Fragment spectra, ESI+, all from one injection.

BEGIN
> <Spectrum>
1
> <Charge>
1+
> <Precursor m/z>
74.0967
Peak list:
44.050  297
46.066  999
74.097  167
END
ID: Ion formula C4H12N+; adduct and structure open. Possibly formed in the source. (p = 0.98).
Fragment ions: 74.097 = C4H12N+ (precursor); 46.066 = C2H8N+ (loss of C2H4); 44.050 = C2H6N+ (loss of C2H6)

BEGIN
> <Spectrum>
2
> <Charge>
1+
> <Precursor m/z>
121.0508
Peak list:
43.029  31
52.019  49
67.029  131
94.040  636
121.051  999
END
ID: [M+H]+ of C5H4N4, probably Purine, c1ncc2nc[nH]c2n1. (p = 0.86).
Fragment ions: 121.051 = C5H5N4+ (precursor); 94.040 = C4H4N3+ (loss of HCN); 67.029 = C3H3N2+ (loss of C2H2N2); 52.019 = C3H2N+ (loss of C2H3N3)
Structure candidates for C5H4N4 [M+H]+, most likely first: Purine, c1ncc2nc[nH]c2n1, p=86%; not listed, p=14%

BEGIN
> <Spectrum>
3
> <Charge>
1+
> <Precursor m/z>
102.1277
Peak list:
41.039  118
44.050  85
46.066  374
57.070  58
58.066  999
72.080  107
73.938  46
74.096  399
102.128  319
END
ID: [M+H]+ of C6H15N, probably Triethylamine, CCN(CC)CC. Class: Organonitrogen compounds. (p = 0.80).
Fragment ions: 102.128 = C6H16N+ (precursor); 74.096 = C4H12N+ (loss of C2H4); 72.080 = C4H10N+ (loss of C2H6); 58.066 = C3H8N+ (loss of C3H8); 57.070 = C4H9+ (loss of C2H7N); 46.066 = C2H8N+ (loss of C4H8); 44.050 = C2H6N+ (loss of C4H10); 41.039 = C3H5+ (loss of C3H11N)
Structure candidates for C6H15N [M+H]+, most likely first: Triethylamine, CCN(CC)CC, p=80%; not listed, p=20%

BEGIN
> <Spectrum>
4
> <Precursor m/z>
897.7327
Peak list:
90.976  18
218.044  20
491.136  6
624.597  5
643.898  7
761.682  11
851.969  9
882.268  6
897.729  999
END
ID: Ion formula C55H102KO6+; adduct and structure open. Another ion of the same compound would help confirm this.

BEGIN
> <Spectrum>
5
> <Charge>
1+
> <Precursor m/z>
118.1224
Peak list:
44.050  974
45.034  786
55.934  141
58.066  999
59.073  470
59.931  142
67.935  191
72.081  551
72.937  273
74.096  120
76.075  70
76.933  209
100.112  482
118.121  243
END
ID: [M+H]+ of C6H15NO, probably N,N-Diethylethanolamine, CCN(CC)CCO. Class: Organonitrogen compounds. (p = 0.77).
Fragment ions: 100.112 = C6H14N+ (loss of H2O); 76.075 = C3H10NO+ (loss of C3H6); 74.096 = C4H12N+ (loss of C2H4O); 72.081 = C4H10N+ (loss of C2H6O); 58.066 = C3H8N+ (loss of C3H8O); 45.034 = C2H5O+ (loss of C4H11N); 44.050 = C2H6N+ (loss of C4H10O)
Structure candidates for C6H15NO [M+H]+, most likely first: N,N-Diethylethanolamine, CCN(CC)CCO, p=77%; not listed, p=23%

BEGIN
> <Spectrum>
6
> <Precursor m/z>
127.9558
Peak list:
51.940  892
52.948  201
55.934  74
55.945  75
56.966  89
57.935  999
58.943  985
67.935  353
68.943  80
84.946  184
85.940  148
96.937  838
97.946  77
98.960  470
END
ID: Likely inorganic or metal-containing ion. (p = 0.80).

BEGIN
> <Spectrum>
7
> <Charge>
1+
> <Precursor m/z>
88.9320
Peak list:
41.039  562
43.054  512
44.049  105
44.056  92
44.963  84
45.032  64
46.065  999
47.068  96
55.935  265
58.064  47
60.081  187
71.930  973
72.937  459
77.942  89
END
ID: Reads as iron adduct ion (FeHO2+). (p = 0.97).

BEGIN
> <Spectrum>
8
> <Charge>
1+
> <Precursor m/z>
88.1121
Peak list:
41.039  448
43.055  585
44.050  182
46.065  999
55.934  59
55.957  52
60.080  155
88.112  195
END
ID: Likely formula C5H13N ([M+H]+, ion C5H14N+). (p = 0.89).
Fragment ions: 88.112 = C5H14N+ (precursor); 60.080 = C3H10N+ (loss of C2H4); 46.065 = C2H8N+ (loss of C3H6); 43.055 = C3H7+ (loss of C2H7N); 41.039 = C3H5+ (loss of C2H9N)
Structure candidates for C5H13N [M+H]+, most likely first: N-ethylpropan-1-amine, CCCNCC, p=16%; N,N-dimethylpropan-1-amine, CCCN(C)C, p=8%; N-ethylpropan-2-amine, CCNC(C)C, p=4%; methanidyl-methyl-propan-2-ylazanium, [CH2-][NH+](C)C(C)C, p=3%; not listed, p=69%

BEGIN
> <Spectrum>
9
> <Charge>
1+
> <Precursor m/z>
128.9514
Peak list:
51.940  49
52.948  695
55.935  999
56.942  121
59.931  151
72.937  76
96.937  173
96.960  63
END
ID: Likely inorganic or metal-containing ion. (p = 0.80).

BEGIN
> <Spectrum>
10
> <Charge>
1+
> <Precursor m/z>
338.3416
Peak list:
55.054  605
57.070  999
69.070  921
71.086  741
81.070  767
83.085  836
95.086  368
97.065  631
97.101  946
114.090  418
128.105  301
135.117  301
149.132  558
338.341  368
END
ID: Tentatively the lipid FA 22:1 amide (C22H43NO, [M+H]+). (p = 0.57).
Fragment ions: 338.341 = C22H44NO+ (precursor); 149.132 = C11H17+ (loss of C11H27NO); 135.117 = C10H15+; 97.101 = C7H13+; 97.065 = C6H9O+; 95.086 = C7H11+; 83.085 = C6H11+; 81.070 = C6H9+; 71.086 = C5H11+; 69.070 = C5H9+; 57.070 = C4H9+; 55.054 = C4H7+

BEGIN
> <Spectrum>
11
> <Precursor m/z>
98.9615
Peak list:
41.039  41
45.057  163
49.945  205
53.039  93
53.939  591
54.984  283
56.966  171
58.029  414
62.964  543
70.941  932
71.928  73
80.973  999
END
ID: Likely inorganic or metal-containing ion. (p = 0.80).

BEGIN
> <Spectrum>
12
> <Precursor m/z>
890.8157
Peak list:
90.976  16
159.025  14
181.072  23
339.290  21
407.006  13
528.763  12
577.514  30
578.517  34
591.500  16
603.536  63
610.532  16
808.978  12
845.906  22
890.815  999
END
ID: Ion formula C56H108NO6+; adduct and structure open.

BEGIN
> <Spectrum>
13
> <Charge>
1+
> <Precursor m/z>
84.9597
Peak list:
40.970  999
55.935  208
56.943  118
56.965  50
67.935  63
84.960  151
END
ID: Likely inorganic or metal-containing ion. (p = 0.80).

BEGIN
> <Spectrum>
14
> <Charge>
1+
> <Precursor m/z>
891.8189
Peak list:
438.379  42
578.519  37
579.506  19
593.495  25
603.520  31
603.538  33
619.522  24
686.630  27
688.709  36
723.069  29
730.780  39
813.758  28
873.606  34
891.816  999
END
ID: Best ion formula, uncertain: C56H108NO6+. What was isolated is the M+1 isotope of that ion.

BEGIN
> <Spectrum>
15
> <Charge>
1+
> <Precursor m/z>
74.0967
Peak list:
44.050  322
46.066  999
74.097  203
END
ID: Ion formula C4H12N+; adduct and structure open. Possibly formed in the source. (p = 0.98).
Fragment ions: 74.097 = C4H12N+ (precursor); 46.066 = C2H8N+ (loss of C2H4); 44.050 = C2H6N+ (loss of C2H6)

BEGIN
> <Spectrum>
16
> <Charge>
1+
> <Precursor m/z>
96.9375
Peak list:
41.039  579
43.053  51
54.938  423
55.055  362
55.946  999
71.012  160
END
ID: Likely inorganic or metal-containing ion. (p = 0.80).

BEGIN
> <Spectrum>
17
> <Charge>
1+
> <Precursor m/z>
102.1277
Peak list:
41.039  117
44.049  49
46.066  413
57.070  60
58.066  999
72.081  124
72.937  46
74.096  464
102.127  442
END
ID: [M+H]+ of C6H15N, probably Triethylamine, CCN(CC)CC. Class: Organonitrogen compounds. (p = 0.80).
Fragment ions: 102.127 = C6H16N+ (precursor); 74.096 = C4H12N+ (loss of C2H4); 72.081 = C4H10N+ (loss of C2H6); 58.066 = C3H8N+ (loss of C3H8); 57.070 = C4H9+ (loss of C2H7N); 46.066 = C2H8N+ (loss of C4H8); 44.049 = C2H6N+ (loss of C4H10); 41.039 = C3H5+ (loss of C3H11N)
Structure candidates for C6H15N [M+H]+, most likely first: Triethylamine, CCN(CC)CC, p=80%; not listed, p=20%

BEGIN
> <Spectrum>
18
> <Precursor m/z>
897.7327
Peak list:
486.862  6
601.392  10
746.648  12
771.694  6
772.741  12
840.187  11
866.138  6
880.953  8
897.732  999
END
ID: Ion formula C55H102KO6+; adduct and structure open. Another ion of the same compound would help confirm this.

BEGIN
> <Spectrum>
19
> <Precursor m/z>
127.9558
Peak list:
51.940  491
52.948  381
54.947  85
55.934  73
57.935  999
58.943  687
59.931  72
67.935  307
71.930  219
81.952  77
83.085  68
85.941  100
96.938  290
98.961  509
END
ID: Likely inorganic or metal-containing ion. (p = 0.80).

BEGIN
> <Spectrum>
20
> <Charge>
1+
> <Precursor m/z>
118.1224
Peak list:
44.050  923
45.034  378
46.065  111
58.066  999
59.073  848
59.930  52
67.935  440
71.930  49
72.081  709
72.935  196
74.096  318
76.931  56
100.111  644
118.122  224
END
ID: [M+H]+ of C6H15NO, probably N,N-Diethylethanolamine, CCN(CC)CCO. Class: Organonitrogen compounds. (p = 0.79).
Fragment ions: 118.122 = C6H16NO+ (precursor); 100.111 = C6H14N+ (loss of H2O); 74.096 = C4H12N+ (loss of C2H4O); 72.081 = C4H10N+ (loss of C2H6O); 58.066 = C3H8N+ (loss of C3H8O); 46.065 = C2H8N+ (loss of C4H8O); 45.034 = C2H5O+ (loss of C4H11N); 44.050 = C2H6N+ (loss of C4H10O)
Structure candidates for C6H15NO [M+H]+, most likely first: N,N-Diethylethanolamine, CCN(CC)CCO, p=79%; not listed, p=21%

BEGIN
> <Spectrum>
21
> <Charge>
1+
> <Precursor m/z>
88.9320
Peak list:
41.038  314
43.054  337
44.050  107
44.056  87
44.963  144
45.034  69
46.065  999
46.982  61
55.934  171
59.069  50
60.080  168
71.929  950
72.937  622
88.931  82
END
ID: Reads as iron adduct ion (FeHO2+). (p = 0.97).

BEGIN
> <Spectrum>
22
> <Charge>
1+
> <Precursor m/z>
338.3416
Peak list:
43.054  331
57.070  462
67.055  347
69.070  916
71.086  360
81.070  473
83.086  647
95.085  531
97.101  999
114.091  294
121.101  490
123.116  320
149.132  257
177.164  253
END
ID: Likely formula C22H43NO ([M+H]+, ion C22H44NO+). Class: Fatty Acyls. (p = 0.92).
Fragment ions: 177.164 = C13H21+ (loss of C9H23NO); 149.132 = C11H17+ (loss of C11H27NO); 121.101 = C9H13+; 114.091 = C6H12NO+; 97.101 = C7H13+; 95.085 = C7H11+; 83.086 = C6H11+; 81.070 = C6H9+; 71.086 = C5H11+; 69.070 = C5H9+; 67.055 = C5H7+; 57.070 = C4H9+; 43.054 = C3H7+

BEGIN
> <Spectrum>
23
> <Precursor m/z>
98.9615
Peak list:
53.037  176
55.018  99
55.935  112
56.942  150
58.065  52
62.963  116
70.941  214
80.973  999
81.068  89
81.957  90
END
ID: Likely inorganic or metal-containing ion. (p = 0.80).

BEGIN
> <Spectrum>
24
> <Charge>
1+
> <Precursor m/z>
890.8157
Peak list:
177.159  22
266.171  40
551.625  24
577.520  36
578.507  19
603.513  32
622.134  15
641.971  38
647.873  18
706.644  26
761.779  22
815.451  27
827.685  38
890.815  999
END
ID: Best ion formula, uncertain: C56H108NO6+.

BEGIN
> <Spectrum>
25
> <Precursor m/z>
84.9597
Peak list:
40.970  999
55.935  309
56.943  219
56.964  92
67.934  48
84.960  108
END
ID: Likely inorganic or metal-containing ion. (p = 0.80).

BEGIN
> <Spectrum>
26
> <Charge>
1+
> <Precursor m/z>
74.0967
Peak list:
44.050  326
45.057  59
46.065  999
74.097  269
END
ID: Ion formula C4H12N+; adduct and structure open. Possibly formed in the source. (p = 0.98).
Fragment ions: 74.097 = C4H12N+ (precursor); 46.065 = C2H8N+ (loss of C2H4); 44.050 = C2H6N+ (loss of C2H6)

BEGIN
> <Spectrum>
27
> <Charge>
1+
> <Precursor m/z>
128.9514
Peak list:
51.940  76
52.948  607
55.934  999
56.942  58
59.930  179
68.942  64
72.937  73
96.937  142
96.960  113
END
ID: Likely inorganic or metal-containing ion. (p = 0.80).

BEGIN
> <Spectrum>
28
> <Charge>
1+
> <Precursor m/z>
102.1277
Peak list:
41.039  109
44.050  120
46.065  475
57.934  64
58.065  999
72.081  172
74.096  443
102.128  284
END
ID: [M+H]+ of C6H15N, probably Triethylamine, CCN(CC)CC. Class: Organonitrogen compounds. (p = 0.80).
Fragment ions: 102.128 = C6H16N+ (precursor); 74.096 = C4H12N+ (loss of C2H4); 72.081 = C4H10N+ (loss of C2H6); 58.065 = C3H8N+ (loss of C3H8); 46.065 = C2H8N+ (loss of C4H8); 44.050 = C2H6N+ (loss of C4H10); 41.039 = C3H5+ (loss of C3H11N)
Structure candidates for C6H15N [M+H]+, most likely first: Triethylamine, CCN(CC)CC, p=80%; not listed, p=20%

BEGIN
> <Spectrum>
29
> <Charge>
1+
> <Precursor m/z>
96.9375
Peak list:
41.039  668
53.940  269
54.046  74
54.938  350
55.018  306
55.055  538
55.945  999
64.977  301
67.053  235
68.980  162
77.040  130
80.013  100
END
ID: Likely inorganic or metal-containing ion. (p = 0.80).

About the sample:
Source: Homo sapiens
Acquired on: 6545 Q-TOF LC/MS
Dose: 05 uL injection
Title: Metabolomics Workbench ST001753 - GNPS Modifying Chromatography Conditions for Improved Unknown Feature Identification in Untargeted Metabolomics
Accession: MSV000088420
